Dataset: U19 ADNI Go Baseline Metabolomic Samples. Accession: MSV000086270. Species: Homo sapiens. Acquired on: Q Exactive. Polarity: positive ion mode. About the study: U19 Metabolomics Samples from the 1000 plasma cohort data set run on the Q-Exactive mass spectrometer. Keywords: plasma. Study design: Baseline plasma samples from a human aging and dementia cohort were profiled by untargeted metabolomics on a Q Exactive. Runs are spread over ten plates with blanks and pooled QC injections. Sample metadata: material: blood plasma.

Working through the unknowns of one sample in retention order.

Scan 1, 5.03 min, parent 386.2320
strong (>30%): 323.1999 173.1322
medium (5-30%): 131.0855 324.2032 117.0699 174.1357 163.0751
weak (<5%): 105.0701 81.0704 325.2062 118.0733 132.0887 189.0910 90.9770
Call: [M+NH4]+ of C23H28O4; best candidate, uncertain: CC(C(=O)O)c1ccc(CCCCCc2ccc(C(C)C(=O)O)cc2)cc1. Class: Prenol lipids.
Chance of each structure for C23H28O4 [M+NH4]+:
- CC(C(=O)O)c1ccc(CCCCCc2ccc(C(C)C(=O)O)cc2)cc1 0.54
- 2-[4-[7-[4-(carboxymethyl)phenyl]heptyl]phenyl]acetic acid, O=C(O)Cc1ccc(CCCCCCCc2ccc(CC(=O)O)cc2)cc1 0.09
- CC(C(=O)O)c1ccc(CC(C)(C)Cc2ccc(C(C)C(=O)O)cc2)cc1 0.05
- something else 0.32
Peaks:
- 323.1999 = C22H27O2+
- 173.1322 = C13H17+
- 163.0751 = C10H11O2+
- 131.0855 = C10H11+
- 117.0699 = C9H9+
- 105.0701 = C8H9+

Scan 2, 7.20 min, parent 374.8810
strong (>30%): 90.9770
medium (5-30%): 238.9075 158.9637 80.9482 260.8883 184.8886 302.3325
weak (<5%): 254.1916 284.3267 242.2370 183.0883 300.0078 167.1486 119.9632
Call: Reads as inorganic or metal-containing ion.

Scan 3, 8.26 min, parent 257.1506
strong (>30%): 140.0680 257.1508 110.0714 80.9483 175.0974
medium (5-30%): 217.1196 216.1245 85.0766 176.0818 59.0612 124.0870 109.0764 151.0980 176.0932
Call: Best ion formula, uncertain: C13H17N6+. Another ion of the same compound would help confirm this.
Peaks:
- 257.1508 = precursor
- 217.1196 = C10H13N6+
- 216.1245 = C11H14N5+
- 176.0932 = C8H10N5+
- 175.0974 = C9H11N4+
- 151.0980 = C7H11N4+
- 124.0870 = C6H10N3+
- 110.0714 = C5H8N3+
- 109.0764 = C6H9N2+
- 85.0766 = C4H9N2+
- 59.0612 = C2H7N2+
